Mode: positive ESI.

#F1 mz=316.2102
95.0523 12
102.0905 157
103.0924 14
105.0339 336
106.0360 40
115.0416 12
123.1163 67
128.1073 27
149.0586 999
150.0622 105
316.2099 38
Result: C16H30NO5+; most likely C16H29NO5 as [M+H]+. No structure assigned. A better scan would help confirm this. (p = 0.82). RT 142 s.
Peak formulas, by exact mass: 102.0905 C5H12NO+ | 105.0339 C7H5O+ | 123.1163 C9H15+ | 149.0586 C9H9O2+ | 316.2099 C16H30NO5+ precursor
Candidates for C16H29NO5 [M+H]+, with the chance of each: 9% COC(=O)CCC(=O)OCCN1C(C)(C)CC(O)CC1(C)C | 3% CC1(C)CC(OC(=O)CCCC(=O)O)CC(C)(C)N1CCO (in silico) | 88% something else

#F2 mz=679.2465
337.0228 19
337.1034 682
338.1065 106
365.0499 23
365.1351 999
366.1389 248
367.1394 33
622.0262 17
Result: Tentative formulas, best first: C29H43O18+, score 0.37. RT 143 s.

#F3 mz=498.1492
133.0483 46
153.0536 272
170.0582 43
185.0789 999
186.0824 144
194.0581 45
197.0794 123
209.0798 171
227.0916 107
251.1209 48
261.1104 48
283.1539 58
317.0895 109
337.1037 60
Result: Tentative composition C19H29N3NaO9S+. Another ion of the same compound would help confirm this. (p = 0.89). RT 152 s.

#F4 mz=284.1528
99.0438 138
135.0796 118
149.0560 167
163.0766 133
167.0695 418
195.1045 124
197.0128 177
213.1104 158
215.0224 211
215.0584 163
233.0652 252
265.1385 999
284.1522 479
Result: Tentative composition C13H24NaO5+. What was isolated is the M+1 isotope of that ion. (p = 0.60). RT 169 s.

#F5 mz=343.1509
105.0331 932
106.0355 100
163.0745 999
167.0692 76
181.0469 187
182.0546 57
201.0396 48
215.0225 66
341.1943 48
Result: [M+H]+ of C20H22O5; best candidate, uncertain: Di(propylene glycol) dibenzoate, CC(COCC(C)OC(=O)c1ccccc1)OC(=O)c1ccccc1. Class: Benzene and substituted derivatives. (p = 0.59). RT 172 s.
Peak formulas, by exact mass: 105.0331 C7H5O+ | 163.0745 C10H11O2+ | 167.0692 C9H11O3+
Candidates for C20H22O5 [M+H]+, with the chance of each: 59% Di(propylene glycol) dibenzoate, CC(COCC(C)OC(=O)c1ccccc1)OC(=O)c1ccccc1 | 11% 2-(2-benzoyloxypropoxy)propyl benzoate, CC(COC(=O)c1ccccc1)OCC(C)OC(=O)c1ccccc1 | 10% 3-(3-benzoyloxypropoxy)propyl benzoate, O=C(OCCCOCCCOC(=O)c1ccccc1)c1ccccc1 | 9% 2-(1-benzoyloxypropan-2-yloxy)propyl benzoate, CC(COC(=O)c1ccccc1)OC(C)COC(=O)c1ccccc1 | 11% something else

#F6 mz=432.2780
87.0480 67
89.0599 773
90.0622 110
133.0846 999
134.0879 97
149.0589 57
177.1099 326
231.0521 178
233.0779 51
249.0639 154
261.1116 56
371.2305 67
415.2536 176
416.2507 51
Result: [M+NH4]+ of C18H38O10, probably Nonaethylene glycol, OCCOCCOCCOCCOCCOCCOCCOCCOCCO. Class: Organooxygen compounds. (p = 0.84). RT 179 s.
Peak formulas, by exact mass: 89.0599 C4H9O2+ | 133.0846 C6H13O3+ | 149.0589 C9H9O2+ | 371.2305 C16H35O9+ (loss of C2H7NO) | 415.2536 C18H39O10+ (loss of NH3) | 416.2507 C17H38NO10+ (loss of CH4)
Candidates for C18H38O10 [M+NH4]+, with the chance of each: 84% Nonaethylene glycol, OCCOCCOCCOCCOCCOCCOCCOCCOCCO | 16% something else

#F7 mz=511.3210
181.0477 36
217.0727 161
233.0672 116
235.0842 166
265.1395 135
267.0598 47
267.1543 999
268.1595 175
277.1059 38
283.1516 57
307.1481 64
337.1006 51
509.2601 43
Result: Ion formula C26H48NaO8+; adduct and structure open. A better scan would help confirm this. (p = 0.95). RT 185 s.
Peak formulas, by exact mass: 217.0727 C9H13O6+ | 233.0672 C9H13O7+ | 235.0842 C9H15O7+ | 265.1395 C13H22NaO4+ | 267.1543 C13H24NaO4+

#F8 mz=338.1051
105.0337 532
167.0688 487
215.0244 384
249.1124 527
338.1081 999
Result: [M+Na]+ of C18H18O5; best candidate, uncertain: Diethylene glycol dibenzoate, O=C(OCCOCCOC(=O)c1ccccc1)c1ccccc1. What was isolated is the M+1 isotope of that ion. (p = 0.59). RT 188 s.

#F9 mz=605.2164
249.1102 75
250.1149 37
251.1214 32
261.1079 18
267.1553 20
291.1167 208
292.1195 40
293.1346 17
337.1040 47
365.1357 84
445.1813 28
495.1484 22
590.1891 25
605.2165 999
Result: [M+Na]+ of C28H38O13; probably Lyoniresinol 9'-glucoside, COc1cc(C2c3c(cc(OC)c(O)c3OC)CC(CO)C2COC2OC(CO)C(O)C(O)C2O)cc(OC)c1O or a near isomer. Class: Lignan glycosides. (p = 0.71). RT 190 s.
Peak formulas, by exact mass: 261.1079 C13H18NaO4+ | 267.1553 C13H24NaO4+ | 337.1040 C18H18NaO5+ | 365.1357 C20H22NaO5+ | 605.2165 C28H38NaO13+ precursor
Candidates for C28H38O13 [M+Na]+, with the chance of each: 71% Lyoniresinol 9'-glucoside, COc1cc(C2c3c(cc(OC)c(O)c3OC)CC(CO)C2COC2OC(CO)C(O)C(O)C2O)cc(OC)c1O | 3% Lyoniresinol 9-glucoside, COc1cc(C2c3c(cc(OC)c(O)c3OC)CC(COC3OC(CO)C(O)C(O)C3O)C2CO)cc(OC)c1O | 26% something else

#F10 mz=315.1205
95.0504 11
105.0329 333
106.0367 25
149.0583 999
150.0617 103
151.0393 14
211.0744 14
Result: [M+H]+ of C18H18O5; best candidate, uncertain: Diethylene glycol dibenzoate, O=C(OCCOCCOC(=O)c1ccccc1)c1ccccc1. A better scan would help confirm this. (p = 0.64). RT 193 s.
Peak formulas, by exact mass: 105.0329 C7H5O+ | 149.0583 C9H9O2+
Candidates for C18H18O5 [M+H]+, with the chance of each: 64% Diethylene glycol dibenzoate, O=C(OCCOCCOC(=O)c1ccccc1)c1ccccc1 | 36% something else

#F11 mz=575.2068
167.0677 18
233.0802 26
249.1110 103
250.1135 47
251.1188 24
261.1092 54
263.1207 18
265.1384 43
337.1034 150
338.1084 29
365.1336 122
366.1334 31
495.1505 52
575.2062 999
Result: [M+Na]+ of C27H36O12; probably Lyoniside, COc1cc(C2c3c(cc(OC)c(O)c3OC)CC(CO)C2COC2OCC(O)C(O)C2O)cc(OC)c1O or a near isomer. (p = 0.87). RT 196 s.
Peak formulas, by exact mass: 167.0677 C7H12NaO3+ | 261.1092 C13H18NaO4+ | 265.1384 C13H22NaO4+ | 337.1034 C18H18NaO5+ | 365.1336 C20H22NaO5+ | 575.2062 C27H36NaO12+ precursor
Candidates for C27H36O12 [M+Na]+, with the chance of each: 43% Lyoniside, COc1cc(C2c3c(cc(OC)c(O)c3OC)CC(CO)C2COC2OCC(O)C(O)C2O)cc(OC)c1O | 57% something else

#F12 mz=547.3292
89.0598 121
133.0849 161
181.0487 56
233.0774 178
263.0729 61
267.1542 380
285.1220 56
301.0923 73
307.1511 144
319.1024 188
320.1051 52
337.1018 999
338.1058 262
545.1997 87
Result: [M+H]+ of C24H50O13; best candidate, uncertain: dodecaethylene glycol, OCCOCCOCCOCCOCCOCCOCCOCCOCCOCCOCCOCCO. Class: Organooxygen compounds. A better scan would help confirm this. (p = 0.70). RT 200 s.
Peak formulas, by exact mass: 89.0598 C4H9O2+ | 133.0849 C6H13O3+ | 181.0487 C9H9O4+ | 337.1018 C9H21O13+
Candidates for C24H50O13 [M+H]+, with the chance of each: 70% dodecaethylene glycol, OCCOCCOCCOCCOCCOCCOCCOCCOCCOCCOCCOCCO | 30% something else

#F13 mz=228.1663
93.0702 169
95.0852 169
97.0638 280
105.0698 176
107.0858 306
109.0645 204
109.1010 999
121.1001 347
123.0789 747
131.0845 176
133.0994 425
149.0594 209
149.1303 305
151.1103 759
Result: Tentative composition C13H23O3+. What was isolated is the M+1 isotope of that ion. (p = 0.89). RT 203 s.

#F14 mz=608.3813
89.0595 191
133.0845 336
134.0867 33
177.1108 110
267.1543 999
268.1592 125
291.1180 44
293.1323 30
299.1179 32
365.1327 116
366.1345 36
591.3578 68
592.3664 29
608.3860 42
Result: Ion formula C26H58NO14+; adduct and structure open. Some main peaks are unassigned, so the spectrum may be mixed. RT 204 s.

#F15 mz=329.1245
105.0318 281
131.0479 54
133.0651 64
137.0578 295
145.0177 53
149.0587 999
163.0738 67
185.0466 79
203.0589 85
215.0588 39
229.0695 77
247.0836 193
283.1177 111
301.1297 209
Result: Mass differences fit CO to 301.1297, CH2O2 to 283.1177, C6H12O6 to 149.0587. Tentative formulas, best first: C16H17N4O4+, score 0.39. RT 205 s.

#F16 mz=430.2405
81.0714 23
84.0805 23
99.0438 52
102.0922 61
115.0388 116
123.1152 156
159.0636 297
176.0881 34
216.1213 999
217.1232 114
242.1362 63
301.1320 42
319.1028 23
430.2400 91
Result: [M+H]+ of C21H35NO8, probably COC(=O)CCC(=O)OCCN1C(C)(C)CC(OC(=O)CCC(=O)OC)CC1(C)C. Class: Carboxylic acids and derivatives. (p = 0.78). RT 206 s.
Peak formulas, by exact mass: 99.0438 C5H7O2+ | 102.0922 C5H12NO+ | 115.0388 C5H7O3+ | 123.1152 C9H15+ | 159.0636 C7H11O4+ | 216.1213 C10H18NO4+ | 301.1320 C14H21O7+ | 430.2400 C21H36NO8+ precursor
Candidates for C21H35NO8 [M+H]+, with the chance of each: 78% COC(=O)CCC(=O)OCCN1C(C)(C)CC(OC(=O)CCC(=O)OC)CC1(C)C | 22% something else

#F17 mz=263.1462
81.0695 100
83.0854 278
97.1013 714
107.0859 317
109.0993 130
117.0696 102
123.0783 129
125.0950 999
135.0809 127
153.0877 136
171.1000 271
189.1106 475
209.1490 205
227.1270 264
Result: Probably MG 9:1;O2, C12H22O6, as [M+H]+. (p = 0.75). RT 206 s.
Peak formulas, by exact mass: 81.0695 C6H9+ | 83.0854 C6H11+ | 97.1013 C7H13+ | 107.0859 C8H11+ | 117.0696 C9H9+ | 125.0950 C8H13O+ | 135.0809 C9H11O+ | 171.1000 C9H15O3+ (loss of C3H8O3) | 189.1106 C9H17O4+ (loss of C3H6O2) | 227.1270 C12H19O4+ (loss of 2 H2O)

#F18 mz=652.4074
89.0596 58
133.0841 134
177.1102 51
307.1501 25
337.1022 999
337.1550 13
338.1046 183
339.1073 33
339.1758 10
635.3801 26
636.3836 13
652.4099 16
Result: Tentative composition C28H62NO15+. RT 209 s.

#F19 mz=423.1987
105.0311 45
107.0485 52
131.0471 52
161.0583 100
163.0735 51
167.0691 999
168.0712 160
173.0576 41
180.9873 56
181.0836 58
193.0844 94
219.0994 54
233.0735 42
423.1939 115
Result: [M+H]+ of C22H30O8; best candidate, uncertain: 5,5'-Dimethoxysecoisolariciresinol, COc1cc(CC(CO)C(CO)Cc2cc(OC)c(O)c(OC)c2)cc(OC)c1O. (p = 0.52). RT 210 s.
Peak formulas, by exact mass: 107.0485 C7H7O+ | 161.0583 C10H9O2+ | 167.0691 C9H11O3+ | 193.0844 C11H13O3+ | 219.0994 C13H15O3+
Candidates for C22H30O8 [M+H]+, with the chance of each: 52% 5,5'-Dimethoxysecoisolariciresinol, COc1cc(CC(CO)C(CO)Cc2cc(OC)c(O)c(OC)c2)cc(OC)c1O | 3% COc1cc(CC(O)C(O)CC(O)CCc2cc(OC)c(O)c(OC)c2)ccc1O | 45% something else

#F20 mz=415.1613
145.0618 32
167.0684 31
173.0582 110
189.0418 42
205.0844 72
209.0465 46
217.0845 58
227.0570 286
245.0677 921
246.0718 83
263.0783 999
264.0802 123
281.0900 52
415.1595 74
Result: Tentative formulas, best first: C20H23N4O6+, score 0.18. RT 211 s.

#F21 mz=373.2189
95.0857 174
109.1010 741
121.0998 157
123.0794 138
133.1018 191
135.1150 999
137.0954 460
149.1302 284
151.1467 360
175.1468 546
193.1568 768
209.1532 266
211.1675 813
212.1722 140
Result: Ion formula C19H33O7+; adduct and structure open. Class: Fatty Acyls. (p = 1.00). RT 216 s.
Peak formulas, by exact mass: 95.0857 C7H11+ | 109.1010 C8H13+ | 121.0998 C9H13+ | 123.0794 C8H11O+ | 133.1018 C10H13+ | 137.0954 C9H13O+ | 151.1467 C11H19+ | 175.1468 C13H19+ | 193.1568 C13H21O+ | 209.1532 C13H21O2+ | 211.1675 C13H23O2+

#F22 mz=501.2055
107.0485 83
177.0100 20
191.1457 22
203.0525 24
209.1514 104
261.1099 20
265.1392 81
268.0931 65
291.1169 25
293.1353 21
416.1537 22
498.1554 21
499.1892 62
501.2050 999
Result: C25H34NaO9+; most likely C25H34O9 as [M+Na]+. No structure assigned. A better scan would help confirm this. (p = 0.80). RT 218 s.
Peak formulas, by exact mass: 191.1457 C13H19O+ | 203.0525 C6H12NaO6+ | 209.1514 C11H22NaO2+ | 265.1392 C13H22NaO4+ | 293.1353 C14H22NaO5+ | 501.2050 C25H34NaO9+ precursor
Candidates for C25H34O9 [M+Na]+, with the chance of each: 37% OCC1OC(OC(CCc2ccc(O)cc2)CC(O)CCc2ccc(O)cc2)C(O)C(O)C1O | 63% something else

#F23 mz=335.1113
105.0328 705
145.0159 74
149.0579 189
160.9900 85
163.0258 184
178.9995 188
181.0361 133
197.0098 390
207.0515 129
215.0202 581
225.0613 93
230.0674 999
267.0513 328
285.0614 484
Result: Likely metal adduct ion. (p = 0.52). RT 224 s.

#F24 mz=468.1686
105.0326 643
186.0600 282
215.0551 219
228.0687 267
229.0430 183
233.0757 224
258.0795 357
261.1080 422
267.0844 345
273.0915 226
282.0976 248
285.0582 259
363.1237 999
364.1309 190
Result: Probably not a sample metabolite as such: calcium adduct ion, CaC18H36O9S+. (p = 0.56). RT 227 s.

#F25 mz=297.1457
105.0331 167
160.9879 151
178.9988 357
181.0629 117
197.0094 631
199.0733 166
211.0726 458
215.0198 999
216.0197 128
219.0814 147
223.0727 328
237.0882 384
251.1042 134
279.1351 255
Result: Tentative composition C19H21O3+. A better scan would help confirm this. Some main peaks are unassigned, so the spectrum may be mixed. RT 227 s.

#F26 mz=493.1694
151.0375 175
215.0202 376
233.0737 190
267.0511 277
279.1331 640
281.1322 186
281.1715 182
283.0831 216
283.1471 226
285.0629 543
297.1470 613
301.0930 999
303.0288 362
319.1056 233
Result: Tentative formulas, best first: C19H29N2O13+, score 0.08. RT 229 s.

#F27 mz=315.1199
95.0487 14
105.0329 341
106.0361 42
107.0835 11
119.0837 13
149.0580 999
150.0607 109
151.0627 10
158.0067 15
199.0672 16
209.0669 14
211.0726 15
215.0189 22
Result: Tentative composition C18H19O5+. A better scan would help confirm this. Some main peaks are unassigned, so the spectrum may be mixed. RT 230 s.

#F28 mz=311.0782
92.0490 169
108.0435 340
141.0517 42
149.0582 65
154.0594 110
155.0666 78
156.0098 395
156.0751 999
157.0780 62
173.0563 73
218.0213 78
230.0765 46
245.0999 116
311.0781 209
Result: Ion formula C12H15N4O4S+; adduct and structure open. A better scan would help confirm this. Some main peaks are unassigned, so the spectrum may be mixed. RT 232 s.

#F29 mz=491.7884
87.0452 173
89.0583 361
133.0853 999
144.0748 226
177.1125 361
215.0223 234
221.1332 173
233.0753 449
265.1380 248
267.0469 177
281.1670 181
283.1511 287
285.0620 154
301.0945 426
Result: Low-mass fragments fit 89.0583 C4H9O2+, 87.0452 C4H7O2+. Possible markers: 89.0583 (polyethylene glycol unit). RT 233 s.

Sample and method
Organism: Homo sapiens
Mass spectrometer: maXis
Preparation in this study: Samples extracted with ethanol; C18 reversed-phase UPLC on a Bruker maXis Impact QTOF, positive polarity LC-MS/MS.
Method: C18 RP-UPLC maXis Impact positive mode
Clinical group: healthy late preterm infant
Material: skin swab
Accession: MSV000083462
